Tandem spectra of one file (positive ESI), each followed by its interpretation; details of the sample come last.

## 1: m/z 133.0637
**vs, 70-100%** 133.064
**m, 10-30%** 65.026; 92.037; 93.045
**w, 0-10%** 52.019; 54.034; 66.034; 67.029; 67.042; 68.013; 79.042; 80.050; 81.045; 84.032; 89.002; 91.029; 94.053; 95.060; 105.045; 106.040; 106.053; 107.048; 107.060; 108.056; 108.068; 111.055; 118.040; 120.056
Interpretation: Neutral losses: HCN to 106.053. Fragments with one fitting formula: 118.040 C6H4N3+, 105.045 C6H5N2+, 93.045 C5H5N2+, 91.029 C5H3N2+, 67.029 C3H3N2+, 66.034 C4H4N+. Retention time: 8.3 min.

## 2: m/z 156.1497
**vs, 70-100%** 110.071
**s, 30-70%** 69.045 [C3H5N2+ (loss of C5H13N)]; 97.076 [C5H9N2+ (loss of C3H9N)]
**m, 10-30%** 59.061 [C2H7N2+ (loss of C6H11N)]; 70.065 [C4H8N+ (loss of C4H10N2)]; 72.081 [C4H10N+ (loss of C4H8N2)]; 83.060 [C4H7N2+ (loss of C4H11N)]; 85.076 [C4H9N2+ (loss of C4H9N)]; 87.055; 87.092 [C4H11N2+ (loss of C4H7N)]; 98.096 [C6H12N+ (loss of C2H6N2)]; 102.091; 111.092 [C6H11N2+ (loss of C2H7N)]; 112.087 [C5H10N3+ (loss of C3H8)]; 113.107 [C6H13N2+ (loss of C2H5N)]; 114.067; 114.103 [C5H12N3+ (loss of C3H6)]; 138.103; 140.119 [C7H14N3+ (loss of CH4)]; 156.150 [precursor]
**w, 0-10%** 56.050 [C3H6N+]; 98.071 [C4H8N3+ (loss of C4H10)]; 99.092 [C5H11N2+ (loss of C3H7N)]; 105.073; 111.075; 112.076; 139.087; 139.123 [C8H15N2+ (loss of NH3)]
Interpretation: Ion C8H18N3+, likely [M+H]+ of C8H17N3; structure open. Retention time: 8.3 min.

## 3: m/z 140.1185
**vs, 70-100%** 98.071 [C4H8N3+ (loss of C3H6)]
**s, 30-70%** 95.060 [C5H7N2+ (loss of C2H7N)]; 122.071
**m, 10-30%** 56.050 [C3H6N+ (loss of C4H8N2)]; 58.029; 82.065 [C5H8N+ (loss of C2H6N2)]; 97.076 [C5H9N2+ (loss of C2H5N)]; 99.055; 99.092 [C5H11N2+ (loss of C2H3N)]; 100.051; 123.092 [C7H11N2+ (loss of NH3)]; 140.119 [precursor]
**w, 0-10%** 57.045 [C2H5N2+ (loss of C5H9N)]; 58.066 [C3H8N+ (loss of C4H6N2)]; 59.061 [C2H7N2+ (loss of C5H7N)]; 68.050 [C4H6N+ (loss of C3H8N2)]; 70.065 [C4H8N+ (loss of C3H6N2)]; 71.061 [C3H7N2+ (loss of C4H7N)]; 72.081; 81.045 [C4H5N2+ (loss of C3H9N)]; 83.060 [C4H7N2+ (loss of C3H7N)]; 96.081; 98.096 [C6H12N+ (loss of CH2N2)]; 99.075; 108.068; 111.092 [C6H11N2+ (loss of CH3N)]; 113.071; 116.972
Interpretation: Ion C7H14N3+, likely [M+H]+ of C7H13N3; structure open. Retention time: 8.5 min.

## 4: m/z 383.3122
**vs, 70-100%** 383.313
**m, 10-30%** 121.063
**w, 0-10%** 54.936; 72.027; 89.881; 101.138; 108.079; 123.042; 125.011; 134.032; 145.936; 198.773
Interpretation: Ion formula probably C21H44NaO4+. This ion alone may not settle the call. Retention time: 7.9 min.

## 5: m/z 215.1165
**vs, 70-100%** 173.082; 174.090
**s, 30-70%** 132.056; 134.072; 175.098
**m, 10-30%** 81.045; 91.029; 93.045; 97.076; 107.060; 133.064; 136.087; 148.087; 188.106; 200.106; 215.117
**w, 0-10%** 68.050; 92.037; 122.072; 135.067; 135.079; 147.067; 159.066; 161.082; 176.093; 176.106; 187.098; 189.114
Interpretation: Neutral losses: HCN to 188.106. Fragments with one fitting formula: 148.087 C8H10N3+, 147.067 C7H7N4+, 107.060 C6H7N2+, 97.076 C5H9N2+, 93.045 C5H5N2+, 91.029 C5H3N2+, 81.045 C4H5N2+, 68.050 C4H6N+. Retention time: 8.5 min.

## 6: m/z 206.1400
**vs, 70-100%** 137.082 [C6H9N4+ (loss of C4H7N)]
**s, 30-70%** 179.093; 206.140 [precursor]
**m, 10-30%** 56.050 [C3H6N+]; 73.065; 83.060 [C4H7N2+]; 95.060 [C5H7N2+]; 97.076 [C5H9N2+]; 98.071 [C4H8N3+]; 109.076 [C6H9N2+ (loss of C4H7N3)]; 110.071 [C5H8N3+ (loss of C5H8N2)]; 111.092 [C6H11N2+ (loss of C4H5N3)]; 112.087 [C5H10N3+ (loss of C5H6N2)]; 122.071 [C6H8N3+ (loss of C4H8N2)]; 123.092 [C7H11N2+ (loss of C3H5N3)]; 124.087 [C6H10N3+ (loss of C4H6N2)]; 136.087 [C7H10N3+ (loss of C3H6N2)]; 138.103 [C7H12N3+ (loss of C3H4N2)]; 148.087 [C8H10N3+ (loss of C2H6N2)]; 150.102 [C8H12N3+ (loss of C2H4N2)]; 151.098 [C7H11N4+ (loss of C3H5N)]; 161.082 [C8H9N4+ (loss of C2H7N)]; 163.098 [C8H11N4+ (loss of C2H5N)]; 164.093 [C7H10N5+ (loss of C3H6)]; 164.118 [C9H14N3+ (loss of CH2N2)]; 165.077; 165.113 [C8H13N4+ (loss of C2H3N)]; 189.114 [C10H13N4+ (loss of NH3)]
Interpretation: Ion formula probably C10H16N5+. Retention time: 8.5 min.

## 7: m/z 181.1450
**vs, 70-100%** 113.964
**s, 30-70%** 138.103 [C7H12N3+ (loss of C2H5N)]; 139.098 [C6H11N4+ (loss of C3H6)]; 181.145 [precursor]
**m, 10-30%** 59.061 [C2H7N2+]; 70.065 [C4H8N+]; 83.060 [C4H7N2+ (loss of C5H10N2)]; 95.060 [C5H7N2+ (loss of C4H10N2)]; 97.076 [C5H9N2+ (loss of C4H8N2)]; 98.071 [C4H8N3+ (loss of C5H9N)]; 99.055; 105.034; 109.076 [C6H9N2+ (loss of C3H8N2)]; 110.071 [C5H8N3+ (loss of C4H9N)]; 111.092 [C6H11N2+ (loss of C3H6N2)]; 112.087 [C5H10N3+ (loss of C4H7N)]; 122.071 [C6H8N3+ (loss of C3H9N)]; 123.081; 123.092 [C7H11N2+ (loss of C2H6N2)]; 124.087 [C6H10N3+ (loss of C3H7N)]; 125.108 [C7H13N2+ (loss of C2H4N2)]; 131.974; 136.087 [C7H10N3+ (loss of C2H7N)]; 137.082 [C6H9N4+ (loss of C3H8)]; 139.062; 140.118 [C7H14N3+ (loss of C2H3N)]; 141.959; 164.118 [C9H14N3+ (loss of NH3)]
Interpretation: Composition C9H17N4+; not identified further. This ion alone may not settle the call. Retention time: 8.4 min.

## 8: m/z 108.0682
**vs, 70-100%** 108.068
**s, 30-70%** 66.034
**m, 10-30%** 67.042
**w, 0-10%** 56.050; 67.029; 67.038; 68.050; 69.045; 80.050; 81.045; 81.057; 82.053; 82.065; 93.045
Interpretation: Neutral losses: HCN to 81.057. Fragments with one fitting formula: 93.045 C5H5N2+, 80.050 C5H6N+, 68.050 C4H6N+, 67.029 C3H3N2+, 66.034 C4H4N+. Retention time: 8.4 min.

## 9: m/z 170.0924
**vs, 70-100%** 100.112; 111.092 [C6H11N2+ (loss of CHNO2)]
**s, 30-70%** 59.061 [C2H7N2+]; 83.060 [C4H7N2+ (loss of C3H5NO2)]; 124.087 [C6H10N3+ (loss of CH2O2)]
**m, 10-30%** 56.050 [C3H6N+]; 58.066 [C3H8N+]; 70.065 [C4H8N+]; 72.045 [C3H6NO+ (loss of C4H6N2O)]; 72.081 [C4H10N+ (loss of C3H2N2O2)]; 84.081 [C5H10N+ (loss of C2H2N2O2)]; 85.076 [C4H9N2+ (loss of C3H3NO2)]; 89.071 [C3H9N2O+ (loss of C4H3NO)]; 90.021; 97.076 [C5H9N2+ (loss of C2H3NO2)]; 98.071 [C4H8N3+ (loss of C3H4O2)]; 99.092 [C5H11N2+ (loss of C2HNO2)]; 100.087 [C4H10N3+ (loss of C3H2O2)]; 110.071 [C5H8N3+ (loss of C2H4O2)]; 111.055 [C5H7N2O+ (loss of C2H5NO)]; 112.087 [C5H10N3+ (loss of C2H2O2)]; 113.107; 125.071 [C6H9N2O+ (loss of CH3NO)]; 125.108; 126.103 [C6H12N3+ (loss of CO2)]; 152.118; 154.134
**w, 0-10%** 142.098 [C6H12N3O+ (loss of CO)]
Interpretation: Ion C7H12N3O2+, likely [M+H]+ of C7H11N3O2; structure open. Retention time: 8.1 min.
Ranked candidates: 1-Methyl-L-histidine, Cn1cnc(CC(N)C(=O)O)c1 as [M+H]+: 0.06 | 3-methylhistidine, C[n+]1c[nH]cc1CC(N)C(=O)O as [M+H]+: 0.06 | 2-(1H-imidazol-5-ylmethylamino)propanoic acid, CC(NCc1cnc[nH]1)C(=O)O as [M+H]+: 0.04 | other: 0.84

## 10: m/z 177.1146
**vs, 70-100%** 135.079 [C7H9N3+•]
**s, 30-70%** 95.060 [C5H7N2+ (loss of C4H6N2)]; 134.072 [C7H8N3+ (loss of C2H5N)]; 136.087 [C7H10N3+ (loss of C2H3N)]; 137.083 [C6H9N4+ (loss of C3H4)]
**m, 10-30%** 68.050 [C4H6N+]; 82.053; 94.053 [C5H6N2+•]; 97.076 [C5H9N2+ (loss of C4H4N2)]; 122.071 [C6H8N3+ (loss of C3H5N)]; 136.083; 161.082 [C8H9N4+ (loss of CH4)]; 177.115 [precursor]
**w, 0-10%** 54.034 [C3H4N+]; 81.045 [C4H5N2+ (loss of C5H8N2)]; 83.060 [C4H7N2+ (loss of C5H6N2)]; 86.024; 93.045 [C5H5N2+ (loss of C4H8N2)]; 96.056 [C4H6N3+ (loss of C5H7N)]; 96.068; 108.068; 109.076 [C6H9N2+ (loss of C3H4N2)]; 110.071 [C5H8N3+ (loss of C4H5N)]; 111.092; 120.056 [C6H6N3+ (loss of C3H7N)]; 124.087 [C6H10N3+ (loss of C3H3N)]; 150.103 [C8H12N3+ (loss of HCN)]; 175.098
Interpretation: Ion formula probably C9H13N4+. This scan alone may not settle the call. Retention time: 8.4 min.

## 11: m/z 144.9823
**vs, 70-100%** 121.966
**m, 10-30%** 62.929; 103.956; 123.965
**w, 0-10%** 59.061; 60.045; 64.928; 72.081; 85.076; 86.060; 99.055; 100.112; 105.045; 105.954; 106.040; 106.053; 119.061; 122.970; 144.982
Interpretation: Likely inorganic or metal-containing ion. Retention time: 7.9 min.

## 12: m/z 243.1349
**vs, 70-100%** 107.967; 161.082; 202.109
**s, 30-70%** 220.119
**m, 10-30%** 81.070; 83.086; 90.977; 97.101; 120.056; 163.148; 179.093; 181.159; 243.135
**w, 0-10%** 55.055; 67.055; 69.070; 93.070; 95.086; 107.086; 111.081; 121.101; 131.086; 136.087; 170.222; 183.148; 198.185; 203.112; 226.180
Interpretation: Composition C12H15N6+; not identified further. This ion alone may not settle the call. Retention time: 7.9 min.

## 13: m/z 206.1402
**vs, 70-100%** 137.083 [C6H9N4+ (loss of C4H7N)]
**s, 30-70%** 179.093; 206.140 [precursor]
**m, 10-30%** 56.050 [C3H6N+]; 70.065 [C4H8N+]; 73.065; 83.061 [C4H7N2+]; 91.888; 95.060 [C5H7N2+]; 97.076 [C5H9N2+]; 109.076 [C6H9N2+ (loss of C4H7N3)]; 110.071 [C5H8N3+ (loss of C5H8N2)]; 111.092 [C6H11N2+ (loss of C4H5N3)]; 112.087 [C5H10N3+ (loss of C5H6N2)]; 122.072 [C6H8N3+ (loss of C4H8N2)]; 123.092 [C7H11N2+ (loss of C3H5N3)]; 124.087 [C6H10N3+ (loss of C4H6N2)]; 148.087 [C8H10N3+ (loss of C2H6N2)]; 149.083 [C7H9N4+ (loss of C3H7N)]; 150.103 [C8H12N3+ (loss of C2H4N2)]; 161.082 [C8H9N4+ (loss of C2H7N)]; 163.098 [C8H11N4+ (loss of C2H5N)]; 164.093 [C7H10N5+ (loss of C3H6)]; 164.118 [C9H14N3+ (loss of CH2N2)]; 165.077; 165.114 [C8H13N4+ (loss of C2H3N)]; 188.106 [C10H12N4+•]; 189.114 [C10H13N4+ (loss of NH3)]
Interpretation: Ion formula probably C10H16N5+. Retention time: 8.1 min.

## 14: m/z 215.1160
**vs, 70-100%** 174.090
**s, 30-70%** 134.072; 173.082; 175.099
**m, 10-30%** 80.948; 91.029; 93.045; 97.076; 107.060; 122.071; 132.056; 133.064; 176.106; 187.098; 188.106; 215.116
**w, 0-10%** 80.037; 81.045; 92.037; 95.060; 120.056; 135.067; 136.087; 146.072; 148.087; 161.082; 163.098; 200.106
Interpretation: Neutral losses: HCN to 188.106. Fragments with one fitting formula: 173.082 C9H9N4+, 148.087 C8H10N3+, 107.060 C6H7N2+, 97.076 C5H9N2+, 95.060 C5H7N2+, 93.045 C5H5N2+, 91.029 C5H3N2+, 81.045 C4H5N2+. Retention time: 8.1 min.

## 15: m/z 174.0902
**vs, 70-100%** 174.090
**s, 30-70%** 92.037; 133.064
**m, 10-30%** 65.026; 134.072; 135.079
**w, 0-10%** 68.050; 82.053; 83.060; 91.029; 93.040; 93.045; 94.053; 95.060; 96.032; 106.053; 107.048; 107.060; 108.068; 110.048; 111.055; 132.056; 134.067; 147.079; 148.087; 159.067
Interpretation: Neutral losses: HCN to 147.079. Fragments with one fitting formula: 134.072 C7H8N3+, 132.056 C7H6N3+. Retention time: 8.6 min.

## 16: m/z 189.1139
**vs, 70-100%** 67.029 [C3H3N2+]; 149.082 [C7H9N4+ (loss of C3H4)]
**s, 30-70%** 107.060 [C6H7N2+ (loss of C4H6N2)]; 148.087 [C8H10N3+ (loss of C2H3N)]
**m, 10-30%** 66.034 [C4H4N+]; 189.114 [precursor]
**w, 0-10%** 80.050 [C5H6N+]; 81.045; 85.040; 106.053; 108.056 [C5H6N3+ (loss of C5H7N)]; 108.064; 108.068; 109.076; 122.071 [C6H8N3+ (loss of C4H5N)]; 124.087 [C6H10N3+ (loss of C4H3N)]; 132.056; 147.067 [C7H7N4+ (loss of C3H6)]; 147.079; 150.085; 163.098; 173.082; 174.078
Interpretation: Ion formula probably C10H13N4+. This scan alone may not settle the call. Retention time: 8.2 min.

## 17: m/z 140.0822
**vs, 70-100%** 98.071 [C4H8N3+ (loss of C2H2O)]
**s, 30-70%** 95.060 [C5H7N2+ (loss of CH3NO)]; 122.071 [C6H8N3+ (loss of H2O)]
**m, 10-30%** 56.050 [C3H6N+ (loss of C3H4N2O)]; 97.076 [C5H9N2+ (loss of HNCO)]; 99.055 [C4H7N2O+ (loss of C2H3N)]; 100.051 [C3H6N3O+ (loss of C3H4)]; 123.092; 140.082 [precursor]
**w, 0-10%** 57.045 [C2H5N2+ (loss of C4H5NO)]; 58.029 [C2H4NO+ (loss of C4H6N2)]; 58.066 [C3H8N+ (loss of C3H2N2O)]; 59.061 [C2H7N2+ (loss of C4H3NO)]; 70.065 [C4H8N+ (loss of C2H2N2O)]; 71.061 [C3H7N2+ (loss of C3H3NO)]; 81.045 [C4H5N2+ (loss of C2H5NO)]; 82.065 [C5H8N+ (loss of CH2N2O)]; 83.061 [C4H7N2+ (loss of C2H3NO)]; 84.081 [C5H10N+ (loss of CN2O)]; 96.081; 98.096; 99.075; 99.092; 108.068; 111.092; 112.087 [C5H10N3+ (loss of CO)]; 116.972; 123.075
Interpretation: Ion C6H10N3O+, likely [M+H]+ of C6H9N3O; structure open. Retention time: 8.5 min.

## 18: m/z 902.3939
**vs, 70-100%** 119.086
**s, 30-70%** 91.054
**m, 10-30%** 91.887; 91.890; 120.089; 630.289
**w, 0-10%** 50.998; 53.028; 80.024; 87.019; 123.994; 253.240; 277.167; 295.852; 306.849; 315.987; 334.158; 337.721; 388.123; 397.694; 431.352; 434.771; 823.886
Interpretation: Fragments with one fitting formula: 119.086 C9H11+, 91.054 C7H7+, 80.024 C3H2N3+. Often a marker: 91.054 (benzyl or tropylium); isomers are possible. Retention time: 8.1 min.

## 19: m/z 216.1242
**vs, 70-100%** 134.072 [C7H8N3+ (loss of C4H6N2)]; 174.091 [C9H10N4+•]; 175.099 [C9H11N4+ (loss of C2H3N)]; 216.124 [precursor]
**s, 30-70%** 97.076 [C5H9N2+]; 107.060 [C6H7N2+]; 173.082 [C9H9N4+ (loss of C2H5N)]; 176.094 [C8H10N5+ (loss of C3H4)]
**m, 10-30%** 80.948; 81.045 [C4H5N2+]; 83.061 [C4H7N2+]; 91.889; 93.045 [C5H5N2+]; 95.060 [C5H7N2+]; 109.076 [C6H9N2+]; 110.071 [C5H8N3+]; 122.071 [C6H8N3+ (loss of C5H6N2)]; 133.064 [C7H7N3+•]; 135.067 [C6H7N4+ (loss of C5H7N)]; 135.079 [C7H9N3+•]; 136.088 [C7H10N3+ (loss of C4H4N2)]; 148.087 [C8H10N3+ (loss of C3H4N2)]; 149.082 [C7H9N4+ (loss of C4H5N)]; 158.071 [C9H8N3+ (loss of C2H6N2)]; 176.106 [C9H12N4+•]; 189.113 [C10H13N4+ (loss of HCN)]; 200.094 [C10H10N5+ (loss of CH4)]; 200.106 [C11H12N4+•]
Interpretation: Composition C11H14N5+; not identified further. This scan alone may not settle the call. Retention time: 8.1 min.

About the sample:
MS platform: Q Exactive
Study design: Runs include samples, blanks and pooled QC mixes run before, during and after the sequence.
Project: Laboratory UC Berkeley Metabolomics
Accession: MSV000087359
